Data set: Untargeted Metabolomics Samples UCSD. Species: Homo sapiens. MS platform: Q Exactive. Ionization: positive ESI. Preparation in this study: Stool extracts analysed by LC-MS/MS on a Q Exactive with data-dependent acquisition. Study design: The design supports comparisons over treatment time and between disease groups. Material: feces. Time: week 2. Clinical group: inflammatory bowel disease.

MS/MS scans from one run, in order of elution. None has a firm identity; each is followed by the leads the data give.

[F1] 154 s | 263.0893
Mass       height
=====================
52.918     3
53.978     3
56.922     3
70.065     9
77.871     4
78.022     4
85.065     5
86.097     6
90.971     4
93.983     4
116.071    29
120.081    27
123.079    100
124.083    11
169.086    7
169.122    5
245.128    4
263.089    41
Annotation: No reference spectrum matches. No confident formula. Low-mass fragments fit 120.081 C8H10N+, 116.071 C5H10NO2+, 86.097 C5H12N+, 70.065 C4H8N+. Often a marker: 120.081 (phenylalanine immonium); isomers are possible.

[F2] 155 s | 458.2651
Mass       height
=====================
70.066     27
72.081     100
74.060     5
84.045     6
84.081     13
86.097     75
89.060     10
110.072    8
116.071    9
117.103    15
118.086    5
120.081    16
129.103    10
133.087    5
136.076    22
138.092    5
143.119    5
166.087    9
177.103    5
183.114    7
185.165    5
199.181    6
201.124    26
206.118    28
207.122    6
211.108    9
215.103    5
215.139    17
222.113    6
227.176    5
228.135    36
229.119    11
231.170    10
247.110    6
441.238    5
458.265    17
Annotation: Best ion formula, uncertain: C25H36N3O5+. This ion alone may not settle the call. Confidence 0.88.
Fragment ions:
70.066 C4H8N+
72.081 C4H10N+
74.060 C3H8NO+
84.045 C4H6NO+
84.081 C5H10N+
86.097 C5H12N+
110.072 C5H8N3+
116.071 C5H10NO2+
117.103 C5H13N2O+
118.086 C5H12NO2+
120.081 C8H10N+
129.103 C6H13N2O+
136.076 C8H10NO+
138.092 C8H12NO+
143.119 C7H15N2O+
166.087 C9H12NO2+
177.103 C10H13N2O+
183.114 C9H15N2O2+
185.165 C10H21N2O+
199.181 C11H23N2O+
201.124 C9H17N2O3+
206.118 C12H16NO2+
211.108 C10H15N2O3+
215.103 C9H15N2O4+
215.139 C10H19N2O3+
222.113 C12H16NO3+
227.176 C12H23N2O2+
228.135 C10H18N3O3+
229.119 C10H17N2O4+
231.170 C11H23N2O3+
441.238 C25H33N2O5+ loss of NH3
458.265 C25H36N3O5+ precursor

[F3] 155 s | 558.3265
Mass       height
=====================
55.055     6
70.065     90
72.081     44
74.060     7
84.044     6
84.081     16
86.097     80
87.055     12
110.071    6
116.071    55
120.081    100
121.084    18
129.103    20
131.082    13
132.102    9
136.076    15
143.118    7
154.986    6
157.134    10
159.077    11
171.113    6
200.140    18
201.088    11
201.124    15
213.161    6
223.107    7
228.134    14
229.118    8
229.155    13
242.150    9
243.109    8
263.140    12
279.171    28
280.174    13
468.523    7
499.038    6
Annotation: Best ion formula, uncertain: C24H44N7O8+. This spectrum alone may not be enough to confirm it. Confidence 0.55.
Fragment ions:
55.055 C4H7+
70.065 C4H8N+
72.081 C4H10N+
74.060 C3H8NO+
84.044 C4H6NO+
84.081 C5H10N+
86.097 C5H12N+
87.055 C3H7N2O+
110.071 C5H8N3+
116.071 C5H10NO2+
120.081 C8H10N+
129.103 C6H13N2O+
131.082 C5H11N2O2+
132.102 C6H14NO2+
136.076 C8H10NO+
143.118 C7H15N2O+
157.134 C8H17N2O+
159.077 C6H11N2O3+
171.113 C8H15N2O2+
200.140 C9H18N3O2+
201.088 C8H13N2O4+
201.124 C9H17N2O3+
213.161 C11H21N2O2+
228.134 C10H18N3O3+
229.118 C10H17N2O4+
229.155 C11H21N2O3+
242.150 C11H20N3O3+
263.140 C14H19N2O3+
279.171 C15H23N2O3+

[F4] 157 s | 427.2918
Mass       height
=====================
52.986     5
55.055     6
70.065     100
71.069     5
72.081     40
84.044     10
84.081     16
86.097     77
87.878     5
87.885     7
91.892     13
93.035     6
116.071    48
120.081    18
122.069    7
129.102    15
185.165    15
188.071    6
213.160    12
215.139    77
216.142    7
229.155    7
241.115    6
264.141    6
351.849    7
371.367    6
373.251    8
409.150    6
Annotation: Best ion formula, uncertain: C21H39N4O5+. Confidence 0.70.
Fragment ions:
55.055 C4H7+
70.065 C4H8N+
72.081 C4H10N+
84.044 C4H6NO+
84.081 C5H10N+
86.097 C5H12N+
116.071 C5H10NO2+
120.081 C8H10N+
129.102 C6H13N2O+
185.165 C10H21N2O+
188.071 C11H10NO2+
213.160 C11H21N2O2+
215.139 C10H19N2O3+
229.155 C11H21N2O3+

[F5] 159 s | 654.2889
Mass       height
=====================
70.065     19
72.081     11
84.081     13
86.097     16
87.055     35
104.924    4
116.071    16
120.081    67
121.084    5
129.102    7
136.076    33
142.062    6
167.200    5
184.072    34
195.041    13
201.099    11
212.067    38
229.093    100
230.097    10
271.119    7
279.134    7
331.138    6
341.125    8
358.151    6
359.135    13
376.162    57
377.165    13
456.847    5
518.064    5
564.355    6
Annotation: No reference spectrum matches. No confident formula. Low-mass fragments fit 136.076 C8H10NO+, 129.102 C6H13N2O+, 120.081 C8H10N+, 116.071 C5H10NO2+, 87.055 C3H7N2O+, 86.097 C5H12N+, 84.081 C5H10N+, 72.081 C4H10N+, 70.065 C4H8N+. Often a marker: 136.076 (tyrosine immonium), 120.081 (phenylalanine immonium), 70.065 (proline immonium); isomers are possible.

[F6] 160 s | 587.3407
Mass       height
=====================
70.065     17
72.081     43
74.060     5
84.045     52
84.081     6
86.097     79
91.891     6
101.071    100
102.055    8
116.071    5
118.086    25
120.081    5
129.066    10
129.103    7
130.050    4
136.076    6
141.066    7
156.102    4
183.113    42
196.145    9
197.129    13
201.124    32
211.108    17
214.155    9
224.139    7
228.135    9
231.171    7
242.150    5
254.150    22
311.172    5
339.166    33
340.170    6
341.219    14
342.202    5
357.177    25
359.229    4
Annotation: Ion C26H47N6O9+, likely [M+H]+ of C26H46N6O9; structure open. Confidence 0.79.
Fragment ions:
70.065 C4H8N+
72.081 C4H10N+
74.060 C3H8NO+
84.045 C4H6NO+
84.081 C5H10N+
86.097 C5H12N+
101.071 C4H9N2O+
102.055 C4H8NO2+
116.071 C5H10NO2+
118.086 C5H12NO2+
120.081 C8H10N+
129.066 C5H9N2O2+
129.103 C6H13N2O+
130.050 C5H8NO3+
136.076 C8H10NO+
141.066 C6H9N2O2+
156.102 C8H14NO2+
183.113 C9H15N2O2+
196.145 C10H18N3O+
197.129 C10H17N2O2+
201.124 C9H17N2O3+
211.108 C10H15N2O3+
214.155 C10H20N3O2+
224.139 C11H18N3O2+
228.135 C10H18N3O3+
231.171 C11H23N2O3+
242.150 C11H20N3O3+
254.150 C12H20N3O3+
311.172 C14H23N4O4+
341.219 C16H29N4O4+
342.202 C16H28N3O5+
357.177 C15H25N4O6+
359.229 C16H31N4O5+

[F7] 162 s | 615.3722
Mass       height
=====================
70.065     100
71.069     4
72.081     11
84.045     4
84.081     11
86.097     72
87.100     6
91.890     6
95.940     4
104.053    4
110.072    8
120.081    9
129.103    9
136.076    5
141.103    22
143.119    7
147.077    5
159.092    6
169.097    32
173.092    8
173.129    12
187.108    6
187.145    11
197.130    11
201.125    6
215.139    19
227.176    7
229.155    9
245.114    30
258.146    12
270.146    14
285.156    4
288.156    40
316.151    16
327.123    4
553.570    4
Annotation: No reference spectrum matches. Candidate ion formulas, none certain: C28H51N6O9+ 0.77. Top candidate: [M+H]+ of C28H50N6O9. If C28H51N6O9+: assigned ions: 316.151 C13H22N3O6+, 288.156 C12H22N3O5+, 285.156 C12H21N4O4+, 270.146 C12H20N3O4+, 258.146 C11H20N3O4+, 245.114 C10H17N2O5+, 229.155 C11H21N2O3+, 227.176 C12H23N2O2+, 215.139 C10H19N2O3+, 201.125 C9H17N2O3+, 197.130 C10H17N2O2+, 187.145 C9H19N2O2+, 187.108 C8H15N2O3+, 173.129 C8H17N2O2+, 173.092 C7H13N2O3+, 169.097 C8H13N2O2+, 159.092 C10H11N2+, 147.077 C5H11N2O3+, 143.119 C7H15N2O+, 141.103 C7H13N2O+, 136.076 C8H10NO+, 129.103 C6H13N2O+, 120.081 C8H10N+, 110.072 C5H8N3+, 86.097 C5H12N+, 84.081 C5H10N+, 72.081 C4H10N+, 70.065 C4H8N+.

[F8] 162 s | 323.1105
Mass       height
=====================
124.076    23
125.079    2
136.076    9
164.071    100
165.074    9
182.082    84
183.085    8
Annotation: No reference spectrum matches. No confident formula. Low-mass fragments fit 136.076 C8H10NO+, 124.076 C7H10NO+.

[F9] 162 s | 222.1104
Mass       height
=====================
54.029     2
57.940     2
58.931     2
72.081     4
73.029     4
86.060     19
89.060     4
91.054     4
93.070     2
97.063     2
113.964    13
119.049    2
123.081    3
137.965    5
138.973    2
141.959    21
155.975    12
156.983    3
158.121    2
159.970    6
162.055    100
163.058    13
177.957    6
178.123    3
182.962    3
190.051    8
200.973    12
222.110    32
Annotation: Best ion formula, uncertain: C10H17NNaO3+. This ion alone may not settle the call. Some main peaks are unassigned, so the spectrum may be mixed.

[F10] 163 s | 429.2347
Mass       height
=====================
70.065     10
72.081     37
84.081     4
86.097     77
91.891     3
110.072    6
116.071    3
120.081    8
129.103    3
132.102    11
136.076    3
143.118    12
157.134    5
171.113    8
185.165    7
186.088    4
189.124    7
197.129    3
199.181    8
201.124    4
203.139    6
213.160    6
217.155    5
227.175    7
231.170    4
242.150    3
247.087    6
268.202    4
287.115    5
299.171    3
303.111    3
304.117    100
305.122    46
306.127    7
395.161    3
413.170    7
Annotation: The ion is C19H33N4O7+. A better scan would help confirm this. Confidence 0.91.
Fragment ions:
70.065 C4H8N+
72.081 C4H10N+
84.081 C5H10N+
86.097 C5H12N+
110.072 C5H8N3+
120.081 C8H10N+
132.102 C6H14NO2+
143.118 C7H15N2O+
157.134 C8H17N2O+
171.113 C8H15N2O2+
185.165 C10H21N2O+
189.124 C8H17N2O3+
199.181 C11H23N2O+
203.139 C9H19N2O3+
213.160 C11H21N2O2+
217.155 C10H21N2O3+
227.175 C12H23N2O2+

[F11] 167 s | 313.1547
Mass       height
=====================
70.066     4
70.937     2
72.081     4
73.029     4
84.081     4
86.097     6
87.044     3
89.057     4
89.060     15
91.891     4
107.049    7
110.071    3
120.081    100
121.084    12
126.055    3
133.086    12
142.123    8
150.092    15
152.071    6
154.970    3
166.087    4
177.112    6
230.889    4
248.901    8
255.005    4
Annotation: [M+H]+ of C18H20N2O3; probably Phe-Phe, NC(Cc1ccccc1)C(=O)NC(Cc1ccccc1)C(=O)O or a near isomer. Confidence 0.80.
Fragment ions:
72.081 C4H10N+
84.081 C5H10N+
86.097 C5H12N+
107.049 C7H7O+
120.081 C8H10N+
142.123 C8H16NO+
150.092 C9H12NO+
152.071 C8H10NO2+
Structure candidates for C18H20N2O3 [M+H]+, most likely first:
Phe-Phe, NC(Cc1ccccc1)C(=O)NC(Cc1ccccc1)C(=O)O, p=80%
NC(Cc1ccccc1)C(=O)NC(C=O)Cc1ccc(O)cc1, p=3%
other, p=17%

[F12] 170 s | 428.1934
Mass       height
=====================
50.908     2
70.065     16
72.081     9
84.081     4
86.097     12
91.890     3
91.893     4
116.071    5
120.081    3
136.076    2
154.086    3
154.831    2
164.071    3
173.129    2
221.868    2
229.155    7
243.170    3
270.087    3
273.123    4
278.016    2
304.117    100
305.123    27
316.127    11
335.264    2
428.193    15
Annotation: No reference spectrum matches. No confident formula. Low-mass fragments fit 116.071 C5H10NO2+, 86.097 C5H12N+, 72.081 C4H10N+, 70.065 C4H8N+. Often a marker: 70.065 (proline immonium); isomers are possible.

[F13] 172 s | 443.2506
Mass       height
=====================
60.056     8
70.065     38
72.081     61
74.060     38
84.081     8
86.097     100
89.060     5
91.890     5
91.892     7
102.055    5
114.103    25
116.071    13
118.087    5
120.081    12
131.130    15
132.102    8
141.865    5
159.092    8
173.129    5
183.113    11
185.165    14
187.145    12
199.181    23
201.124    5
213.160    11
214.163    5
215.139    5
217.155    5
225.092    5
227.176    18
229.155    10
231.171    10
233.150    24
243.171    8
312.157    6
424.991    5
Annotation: Best ion formula, uncertain: C20H35N4O7+. Confidence 0.53.
Fragment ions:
70.065 C4H8N+
72.081 C4H10N+
74.060 C3H8NO+
84.081 C5H10N+
86.097 C5H12N+
89.060 C4H9O2+
102.055 C4H8NO2+
114.103 C5H12N3+
116.071 C5H10NO2+
118.087 C5H12NO2+
120.081 C8H10N+
131.130 C5H15N4+
132.102 C6H14NO2+
159.092 C10H11N2+
173.129 C8H17N2O2+
183.113 C9H15N2O2+
185.165 C10H21N2O+
187.145 C9H19N2O2+
199.181 C11H23N2O+
201.124 C9H17N2O3+
213.160 C11H21N2O2+
215.139 C10H19N2O3+
217.155 C10H21N2O3+
225.092 C15H13O2+
227.176 C12H23N2O2+
229.155 C11H21N2O3+
231.171 C11H23N2O3+
233.150 C10H21N2O4+
243.171 C12H23N2O3+
312.157 C14H22N3O5+

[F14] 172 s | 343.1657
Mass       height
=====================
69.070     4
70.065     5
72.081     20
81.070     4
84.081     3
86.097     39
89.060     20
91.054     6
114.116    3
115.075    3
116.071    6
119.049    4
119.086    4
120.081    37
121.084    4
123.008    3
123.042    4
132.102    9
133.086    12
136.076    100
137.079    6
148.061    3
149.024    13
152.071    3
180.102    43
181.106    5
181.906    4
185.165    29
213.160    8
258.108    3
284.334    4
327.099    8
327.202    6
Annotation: Best ion formula, uncertain: C19H23N2O4+. Likely class: Carboxylic acids and derivatives. Confidence 0.56.
Fragment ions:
70.065 C4H8N+
72.081 C4H10N+
81.070 C6H9+
86.097 C5H12N+
91.054 C7H7+
116.071 C5H10NO2+
119.049 C8H7O+
119.086 C9H11+
120.081 C8H10N+
132.102 C6H14NO2+
136.076 C8H10NO+
149.024 C8H5O3+
180.102 C10H14NO2+

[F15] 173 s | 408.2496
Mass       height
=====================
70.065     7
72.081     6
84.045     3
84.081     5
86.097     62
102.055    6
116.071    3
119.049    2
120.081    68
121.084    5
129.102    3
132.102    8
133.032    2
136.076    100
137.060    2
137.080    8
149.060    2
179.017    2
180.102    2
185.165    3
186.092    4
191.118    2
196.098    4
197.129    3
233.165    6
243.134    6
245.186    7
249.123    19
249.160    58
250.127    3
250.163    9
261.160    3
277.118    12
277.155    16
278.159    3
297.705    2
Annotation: Tentatively Tyr-Leu-Ile, CCC(C)C(NC(=O)C(CC(C)C)NC(=O)C(N)Cc1ccc(O)cc1)C(=O)O or a related isomer (C21H33N3O5, [M+H]+). Confidence 0.52.
Fragment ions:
70.065 C4H8N+
72.081 C4H10N+
84.081 C5H10N+
86.097 C5H12N+
102.055 C4H8NO2+
120.081 C8H10N+
132.102 C6H14NO2+
136.076 C8H10NO+
186.092 C12H12NO+
233.165 C14H21N2O+
243.134 C11H19N2O4+
245.186 C12H25N2O3+
249.123 C13H17N2O3+
249.160 C14H21N2O2+
277.118 C14H17N2O4+
277.155 C15H21N2O3+

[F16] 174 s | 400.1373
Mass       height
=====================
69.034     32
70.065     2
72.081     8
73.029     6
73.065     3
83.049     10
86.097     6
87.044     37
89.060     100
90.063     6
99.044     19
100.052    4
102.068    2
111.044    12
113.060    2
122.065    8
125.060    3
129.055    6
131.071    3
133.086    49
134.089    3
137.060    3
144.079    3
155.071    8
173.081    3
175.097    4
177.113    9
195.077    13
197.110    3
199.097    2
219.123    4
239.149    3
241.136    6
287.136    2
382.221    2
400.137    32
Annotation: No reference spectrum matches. Candidate ion formulas, none certain: C14H27NO10P+ 0.72. If C14H27NO10P+: assigned ions: 219.123 C10H19O5+, 177.113 C8H17O4+, 175.097 C8H15O4+, 155.071 C8H11O3+, 133.086 C6H13O3+, 129.055 C6H9O3+, 111.044 C6H7O2+, 99.044 C5H7O2+, 89.060 C4H9O2+, 87.044 C4H7O2+, 86.097 C5H12N+, 83.049 C5H7O+, 73.029 C3H5O2+, 72.081 C4H10N+, 69.034 C4H5O+.
